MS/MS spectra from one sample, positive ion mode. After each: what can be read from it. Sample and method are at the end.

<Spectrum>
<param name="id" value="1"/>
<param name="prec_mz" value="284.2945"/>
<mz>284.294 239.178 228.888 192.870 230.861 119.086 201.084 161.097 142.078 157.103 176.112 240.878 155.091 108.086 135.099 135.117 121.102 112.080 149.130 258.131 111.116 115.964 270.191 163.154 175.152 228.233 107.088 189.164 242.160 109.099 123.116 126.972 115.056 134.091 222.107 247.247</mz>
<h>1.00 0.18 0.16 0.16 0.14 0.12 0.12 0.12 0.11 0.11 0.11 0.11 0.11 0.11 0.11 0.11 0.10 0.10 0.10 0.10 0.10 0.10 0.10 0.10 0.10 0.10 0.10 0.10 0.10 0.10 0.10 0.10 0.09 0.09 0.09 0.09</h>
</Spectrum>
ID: Ion formula probably C18H38NO+. Much of the strong signal is not assigned to this ion. Retention 12.5 min.

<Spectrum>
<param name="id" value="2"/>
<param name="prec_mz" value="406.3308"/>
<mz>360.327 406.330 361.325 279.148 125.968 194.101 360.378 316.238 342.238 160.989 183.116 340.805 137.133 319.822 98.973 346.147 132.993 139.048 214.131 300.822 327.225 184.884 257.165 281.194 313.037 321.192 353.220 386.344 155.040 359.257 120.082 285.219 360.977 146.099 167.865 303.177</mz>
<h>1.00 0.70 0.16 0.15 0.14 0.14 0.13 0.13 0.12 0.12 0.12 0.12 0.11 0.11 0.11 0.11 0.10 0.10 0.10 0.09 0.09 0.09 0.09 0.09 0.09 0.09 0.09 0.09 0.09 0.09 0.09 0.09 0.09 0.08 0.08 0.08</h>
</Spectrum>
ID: Composition C25H44NO3+; not identified further. Retention 12.5 min.

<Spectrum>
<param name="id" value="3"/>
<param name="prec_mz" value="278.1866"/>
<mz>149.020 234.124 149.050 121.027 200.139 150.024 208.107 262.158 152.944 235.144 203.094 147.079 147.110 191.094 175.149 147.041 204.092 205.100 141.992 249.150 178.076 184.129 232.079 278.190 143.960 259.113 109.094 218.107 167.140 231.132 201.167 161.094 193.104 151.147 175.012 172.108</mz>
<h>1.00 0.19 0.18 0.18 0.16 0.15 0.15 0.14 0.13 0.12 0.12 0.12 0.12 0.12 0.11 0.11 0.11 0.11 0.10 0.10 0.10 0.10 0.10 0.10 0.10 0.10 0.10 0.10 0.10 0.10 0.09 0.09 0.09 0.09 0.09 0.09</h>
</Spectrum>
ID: Formula candidates: C15H24N3O2+, score 0.10. Mass differences fit C6H6 to 200.139. Fragments with one fitting formula: 151.147 C11H19+. Retention 12.7 min.

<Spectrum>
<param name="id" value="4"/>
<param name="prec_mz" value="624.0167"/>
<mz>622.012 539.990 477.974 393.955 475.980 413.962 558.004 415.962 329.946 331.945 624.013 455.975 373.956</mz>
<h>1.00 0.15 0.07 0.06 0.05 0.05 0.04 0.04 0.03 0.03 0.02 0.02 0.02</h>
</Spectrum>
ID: Reads as inorganic or metal-containing ion. Confidence 0.80. Retention 12.9 min.

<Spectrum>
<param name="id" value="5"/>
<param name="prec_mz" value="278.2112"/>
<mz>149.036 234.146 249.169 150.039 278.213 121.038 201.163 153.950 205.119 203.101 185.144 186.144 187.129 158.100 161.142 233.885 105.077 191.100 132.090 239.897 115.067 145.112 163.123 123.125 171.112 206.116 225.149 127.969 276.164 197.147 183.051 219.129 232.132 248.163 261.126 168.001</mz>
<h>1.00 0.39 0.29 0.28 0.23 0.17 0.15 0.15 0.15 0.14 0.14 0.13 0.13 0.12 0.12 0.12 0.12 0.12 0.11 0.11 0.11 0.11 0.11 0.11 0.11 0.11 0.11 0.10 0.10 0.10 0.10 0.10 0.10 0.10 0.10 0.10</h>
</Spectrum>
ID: Ion formula probably C17H28NO2+. Much of the strong signal is not assigned to this ion. Retention 13.5 min.

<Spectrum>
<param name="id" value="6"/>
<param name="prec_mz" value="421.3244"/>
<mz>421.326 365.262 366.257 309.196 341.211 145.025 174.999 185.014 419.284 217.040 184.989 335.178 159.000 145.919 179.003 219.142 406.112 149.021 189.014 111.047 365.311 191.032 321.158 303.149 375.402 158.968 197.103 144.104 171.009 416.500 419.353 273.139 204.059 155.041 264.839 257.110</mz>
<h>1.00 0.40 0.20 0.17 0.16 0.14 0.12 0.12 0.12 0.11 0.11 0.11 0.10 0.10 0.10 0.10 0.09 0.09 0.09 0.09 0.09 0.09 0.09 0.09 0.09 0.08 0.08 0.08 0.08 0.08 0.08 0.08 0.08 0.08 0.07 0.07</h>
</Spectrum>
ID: Mass differences fit C4H8 to 365.262. Retention 14.2 min.

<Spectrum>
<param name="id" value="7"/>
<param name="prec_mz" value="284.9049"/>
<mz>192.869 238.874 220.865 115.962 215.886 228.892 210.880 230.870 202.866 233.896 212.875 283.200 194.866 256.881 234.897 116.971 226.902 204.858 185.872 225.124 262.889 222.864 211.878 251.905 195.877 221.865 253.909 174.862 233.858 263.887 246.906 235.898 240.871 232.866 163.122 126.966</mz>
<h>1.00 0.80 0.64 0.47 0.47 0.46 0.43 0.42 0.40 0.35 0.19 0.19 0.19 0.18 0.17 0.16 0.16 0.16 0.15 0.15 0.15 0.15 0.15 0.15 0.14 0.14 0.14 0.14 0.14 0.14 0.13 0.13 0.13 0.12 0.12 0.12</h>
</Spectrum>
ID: Reads as inorganic or metal-containing ion. This scan alone may not settle the call. Confidence 0.76. Retention 15.4 min.

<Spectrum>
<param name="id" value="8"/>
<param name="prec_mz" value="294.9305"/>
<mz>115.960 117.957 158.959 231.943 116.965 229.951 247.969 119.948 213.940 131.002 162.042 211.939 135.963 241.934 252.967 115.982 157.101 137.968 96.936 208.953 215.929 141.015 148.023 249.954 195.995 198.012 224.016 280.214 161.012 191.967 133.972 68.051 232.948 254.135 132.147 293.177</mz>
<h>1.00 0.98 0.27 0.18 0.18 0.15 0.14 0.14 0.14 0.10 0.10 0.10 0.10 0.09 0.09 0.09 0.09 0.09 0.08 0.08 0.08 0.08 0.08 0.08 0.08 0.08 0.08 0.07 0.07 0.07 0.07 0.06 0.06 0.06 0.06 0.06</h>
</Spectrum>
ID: Not annotated. Retention 15.5 min.

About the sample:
Organism or sample type: Homo sapiens
Mass spectrometer: maXis
Preparation in this study: C18 reversed-phase LC-MS/MS, positive polarity, maXis instrument.
Clinical group: inflammatory bowel disease
Material: stool
Method: C18 LC-MS/MS, positive mode, maXis
Dataset: IBD Biobank Stool Samples - C18-LC-MS/MS Positive Polarity
Keywords: Human, IBD, Stool
MassIVE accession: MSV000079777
